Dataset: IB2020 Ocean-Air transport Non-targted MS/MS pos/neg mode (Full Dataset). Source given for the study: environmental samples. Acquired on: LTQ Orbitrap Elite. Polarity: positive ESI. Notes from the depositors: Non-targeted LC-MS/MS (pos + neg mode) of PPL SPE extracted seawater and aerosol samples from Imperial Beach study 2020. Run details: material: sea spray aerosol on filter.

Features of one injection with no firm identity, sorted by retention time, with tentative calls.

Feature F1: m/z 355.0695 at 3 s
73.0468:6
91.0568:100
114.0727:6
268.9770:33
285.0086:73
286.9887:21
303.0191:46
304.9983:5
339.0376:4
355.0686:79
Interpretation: Likely siloxane background ion. A better scan would help confirm this.

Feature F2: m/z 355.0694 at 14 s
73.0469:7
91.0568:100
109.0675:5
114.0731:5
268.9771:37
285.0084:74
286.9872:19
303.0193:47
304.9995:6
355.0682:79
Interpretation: Likely siloxane background ion. A better scan would help confirm this.

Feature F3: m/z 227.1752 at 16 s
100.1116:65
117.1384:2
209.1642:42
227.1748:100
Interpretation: [M+H]+ of C12H22N2O2; best candidate, uncertain: 1,8-diazacyclotetradecane-2,7-dione, O=C1CCCCC(=O)NCCCCCCN1.
Possible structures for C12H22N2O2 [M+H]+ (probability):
- 0.65 1,8-diazacyclotetradecane-2,7-dione, O=C1CCCCC(=O)NCCCCCCN1
- 0.35 other
Assigned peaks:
- 100.1116: C6H14N+ (C6H9NO2 lost)
- 209.1642: C12H21N2O+ (H2O lost)
- 227.1748: C12H23N2O2+ (precursor)

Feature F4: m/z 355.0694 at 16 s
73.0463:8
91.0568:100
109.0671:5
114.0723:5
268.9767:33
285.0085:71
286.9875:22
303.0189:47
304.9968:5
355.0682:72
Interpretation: Likely siloxane background ion. A better scan would help confirm this.

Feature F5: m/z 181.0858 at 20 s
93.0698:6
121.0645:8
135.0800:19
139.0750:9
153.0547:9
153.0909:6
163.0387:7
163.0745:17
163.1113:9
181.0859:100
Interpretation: C10H13O3+; most likely C10H12O3 as [M+H]+. No structure assigned.
Assigned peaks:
- 93.0698: C7H9+ (C3H4O3 lost)
- 121.0645: C8H9O+ (C2H4O2 lost)
- 135.0800: C9H11O+ (CH2O2 lost)
- 139.0750: C8H11O2+ (C2H2O lost)
- 153.0547: C8H9O3+ (C2H4 lost)
- 153.0909: C9H13O2+ (CO lost)
- 163.0745: C10H11O2+ (H2O lost)
- 181.0859: C10H13O3+ (precursor)

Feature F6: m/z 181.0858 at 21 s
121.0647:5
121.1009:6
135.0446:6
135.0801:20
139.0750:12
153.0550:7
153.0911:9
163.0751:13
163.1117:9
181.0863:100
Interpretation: C10H13O3+; most likely C10H12O3 as [M+H]+. No structure assigned.
Assigned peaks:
- 121.0647: C8H9O+ (C2H4O2 lost)
- 135.0801: C9H11O+ (CH2O2 lost)
- 139.0750: C8H11O2+ (C2H2O lost)
- 153.0911: C9H13O2+ (CO lost)
- 163.0751: C10H11O2+ (H2O lost)
- 181.0863: C10H13O3+ (precursor)

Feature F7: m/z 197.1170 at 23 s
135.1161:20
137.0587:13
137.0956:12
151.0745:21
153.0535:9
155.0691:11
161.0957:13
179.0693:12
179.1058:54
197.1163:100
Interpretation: Likely Loliolide, CC1(C)CC(O)CC2(C)OC(=O)C=C12 or a close isomer (C11H16O3, [M+H]+).
Possible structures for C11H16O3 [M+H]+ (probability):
- 0.43 Loliolide, CC1(C)CC(O)CC2(C)OC(=O)C=C12
- 0.57 other
Assigned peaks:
- 135.1161: C10H15+ (CH2O3 lost)
- 137.0587: C8H9O2+ (C3H8O lost)
- 137.0956: C9H13O+ (C2H4O2 lost)
- 151.0745: C9H11O2+ (C2H6O lost)
- 153.0535: C8H9O3+ (C3H8 lost)
- 155.0691: C8H11O3+ (C3H6 lost)
- 161.0957: C11H13O+ (2 H2O lost)
- 179.1058: C11H15O2+ (H2O lost)
- 197.1163: C11H17O3+ (precursor)

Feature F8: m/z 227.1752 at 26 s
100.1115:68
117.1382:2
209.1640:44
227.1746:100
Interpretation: [M+H]+ of C12H22N2O2; best candidate, uncertain: 1,8-diazacyclotetradecane-2,7-dione, O=C1CCCCC(=O)NCCCCCCN1.
Possible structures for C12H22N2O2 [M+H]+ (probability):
- 0.64 1,8-diazacyclotetradecane-2,7-dione, O=C1CCCCC(=O)NCCCCCCN1
- 0.36 other
Assigned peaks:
- 100.1115: C6H14N+ (C6H9NO2 lost)
- 209.1640: C12H21N2O+ (H2O lost)
- 227.1746: C12H23N2O2+ (precursor)

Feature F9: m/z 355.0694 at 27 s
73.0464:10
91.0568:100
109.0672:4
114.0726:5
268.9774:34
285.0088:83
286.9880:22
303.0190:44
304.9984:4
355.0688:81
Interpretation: Likely siloxane background ion.

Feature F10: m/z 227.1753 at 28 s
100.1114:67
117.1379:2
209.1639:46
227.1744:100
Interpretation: [M+H]+ of C12H22N2O2; best candidate, uncertain: 1,8-diazacyclotetradecane-2,7-dione, O=C1CCCCC(=O)NCCCCCCN1.
Possible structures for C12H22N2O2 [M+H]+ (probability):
- 0.64 1,8-diazacyclotetradecane-2,7-dione, O=C1CCCCC(=O)NCCCCCCN1
- 0.36 other
Assigned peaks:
- 100.1114: C6H14N+ (C6H9NO2 lost)
- 209.1639: C12H21N2O+ (H2O lost)
- 227.1744: C12H23N2O2+ (precursor)

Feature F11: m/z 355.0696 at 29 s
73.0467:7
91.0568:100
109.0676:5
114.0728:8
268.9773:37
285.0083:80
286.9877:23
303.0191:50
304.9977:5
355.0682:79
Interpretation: Likely siloxane background ion. A better scan would help confirm this.

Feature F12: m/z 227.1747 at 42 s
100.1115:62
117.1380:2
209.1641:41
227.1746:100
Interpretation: [M+H]+ of C12H22N2O2; best candidate, uncertain: 1,8-diazacyclotetradecane-2,7-dione, O=C1CCCCC(=O)NCCCCCCN1.
Possible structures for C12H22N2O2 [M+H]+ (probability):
- 0.65 1,8-diazacyclotetradecane-2,7-dione, O=C1CCCCC(=O)NCCCCCCN1
- 0.35 other
Assigned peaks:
- 100.1115: C6H14N+ (C6H9NO2 lost)
- 209.1641: C12H21N2O+ (H2O lost)
- 227.1746: C12H23N2O2+ (precursor)

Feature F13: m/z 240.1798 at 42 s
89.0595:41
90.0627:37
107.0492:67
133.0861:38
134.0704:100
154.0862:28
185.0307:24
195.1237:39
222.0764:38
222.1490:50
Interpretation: Composition C10H26NO5+; not identified further. A better scan would help confirm this.

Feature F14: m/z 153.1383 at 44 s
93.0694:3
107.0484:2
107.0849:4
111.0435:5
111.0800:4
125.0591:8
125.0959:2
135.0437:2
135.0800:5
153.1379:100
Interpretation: Ion formula probably C9H17N2+. This spectrum alone may not be enough to confirm it.

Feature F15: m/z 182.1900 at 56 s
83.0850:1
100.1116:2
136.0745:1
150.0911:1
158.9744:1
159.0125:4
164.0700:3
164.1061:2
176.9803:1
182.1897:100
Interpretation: Ion formula probably C12H24N+.

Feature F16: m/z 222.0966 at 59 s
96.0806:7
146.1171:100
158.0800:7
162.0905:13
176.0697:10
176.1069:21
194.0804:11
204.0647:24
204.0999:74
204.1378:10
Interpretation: Ion formula probably C8H16NO6+. Another ion of the same compound would help confirm this.

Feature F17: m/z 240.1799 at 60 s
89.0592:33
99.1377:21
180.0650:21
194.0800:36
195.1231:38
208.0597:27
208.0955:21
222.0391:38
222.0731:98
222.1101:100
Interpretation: Composition C10H26NO5+; not identified further. A better scan would help confirm this.

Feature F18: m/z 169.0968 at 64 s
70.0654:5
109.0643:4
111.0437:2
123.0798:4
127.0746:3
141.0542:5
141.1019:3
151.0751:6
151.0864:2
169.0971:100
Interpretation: C8H13N2O2+; most likely C8H12N2O2 as [M+H]+. No structure assigned.
Possible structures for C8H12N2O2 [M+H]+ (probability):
- 0.47 Cyclo(-Ala-Pro), CC1N=C(O)C2CCCN2C1=O
- 0.53 other
Assigned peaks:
- 70.0654: C4H8N+ (C4H5NO2 lost)
- 109.0643: C7H9O+ (CH4N2O lost)
- 111.0437: C6H7O2+ (C2H6N2 lost)
- 127.0746: C7H11O2+ (CH2N2 lost)
- 141.1019: C7H13N2O+ (CO lost)
- 151.0864: C8H11N2O+ (H2O lost)
- 169.0971: C8H13N2O2+ (precursor)

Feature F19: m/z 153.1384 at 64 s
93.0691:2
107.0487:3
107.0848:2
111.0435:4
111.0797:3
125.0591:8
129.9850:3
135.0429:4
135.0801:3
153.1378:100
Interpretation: By mass alone: 107.0848 C8H11+, 93.0691 C7H9+. No confident formula. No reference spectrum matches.

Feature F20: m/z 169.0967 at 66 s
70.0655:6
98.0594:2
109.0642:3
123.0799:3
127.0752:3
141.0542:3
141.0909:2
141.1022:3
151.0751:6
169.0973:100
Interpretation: C8H13N2O2+; most likely C8H12N2O2 as [M+H]+. No structure assigned.
Possible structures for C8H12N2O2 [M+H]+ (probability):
- 0.47 Cyclo(-Ala-Pro), CC1N=C(O)C2CCCN2C1=O
- 0.53 other
Assigned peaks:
- 70.0655: C4H8N+ (C4H5NO2 lost)
- 98.0594: C5H8NO+ (C3H5NO lost)
- 109.0642: C7H9O+ (CH4N2O lost)
- 127.0752: C7H11O2+ (CH2N2 lost)
- 141.1022: C7H13N2O+ (CO lost)
- 169.0973: C8H13N2O2+ (precursor)

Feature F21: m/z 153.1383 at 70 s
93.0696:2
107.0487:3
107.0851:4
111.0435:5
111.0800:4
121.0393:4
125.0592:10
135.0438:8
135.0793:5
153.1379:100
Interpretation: Ion formula probably C9H17N2+. This spectrum alone may not be enough to confirm it.

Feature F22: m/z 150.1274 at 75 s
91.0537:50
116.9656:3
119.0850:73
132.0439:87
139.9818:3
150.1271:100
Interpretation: Composition C10H16N+; not identified further. Likely class: Benzene and substituted derivatives.
Assigned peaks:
- 91.0537: C7H7+ (C3H9N lost)
- 119.0850: C9H11+ (CH5N lost)
- 150.1271: C10H16N+ (precursor)

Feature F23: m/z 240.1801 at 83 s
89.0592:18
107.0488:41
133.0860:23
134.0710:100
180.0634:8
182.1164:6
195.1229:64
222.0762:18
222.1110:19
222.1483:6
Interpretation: Composition C10H26NO5+; not identified further. A better scan would help confirm this.

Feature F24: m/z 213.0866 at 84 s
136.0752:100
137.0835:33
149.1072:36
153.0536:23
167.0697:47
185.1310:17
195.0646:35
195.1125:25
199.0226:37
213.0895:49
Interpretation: Ion formula probably C9H13N2O4+.

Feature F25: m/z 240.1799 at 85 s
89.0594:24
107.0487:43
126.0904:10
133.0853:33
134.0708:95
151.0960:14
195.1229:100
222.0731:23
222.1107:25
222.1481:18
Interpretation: Composition C10H26NO5+; not identified further. A better scan would help confirm this.

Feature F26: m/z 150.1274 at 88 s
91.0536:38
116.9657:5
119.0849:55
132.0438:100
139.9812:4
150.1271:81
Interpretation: Composition C10H16N+; not identified further.

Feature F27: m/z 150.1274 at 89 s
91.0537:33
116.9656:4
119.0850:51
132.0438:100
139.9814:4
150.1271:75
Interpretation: Composition C10H16N+; not identified further.

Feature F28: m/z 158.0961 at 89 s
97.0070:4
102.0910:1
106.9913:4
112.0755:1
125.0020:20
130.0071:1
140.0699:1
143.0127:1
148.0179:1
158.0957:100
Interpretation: Composition C11H12N+; not identified further. Another ion of the same compound would help confirm this.

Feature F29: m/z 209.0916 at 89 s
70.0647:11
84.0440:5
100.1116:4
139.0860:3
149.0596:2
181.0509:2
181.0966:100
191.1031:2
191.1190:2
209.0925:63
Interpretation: Ion formula probably C10H13N2O3+.
Possible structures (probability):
- 0.49 Cyclo(Pro-Glu), O=C(O)CCC1NC(=O)C2CCCN2C1=O as [M+H-H2O]+
- 0.14 1,7-diazatricyclo[7.3.0.03,7]dodecane-2,6,8-trione, O=C1C2CCC(=O)N2C(=O)C2CCCN12 as [M+H]+
- 0.37 other
Assigned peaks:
- 70.0647: C4H8N+ (C6H5NO3 lost)
- 84.0440: C4H6NO+ (C6H7NO2 lost)
- 181.0966: C9H13N2O2+ (CO lost)
- 209.0925: C10H13N2O3+ (precursor)

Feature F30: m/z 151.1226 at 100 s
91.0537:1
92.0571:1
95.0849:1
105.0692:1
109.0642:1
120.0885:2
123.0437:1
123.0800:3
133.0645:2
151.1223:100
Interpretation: By mass alone: 105.0692 C8H9+, 95.0849 C7H11+, 91.0537 C7H7+. Possible markers: 91.0537 (benzyl or tropylium). No confident formula. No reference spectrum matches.
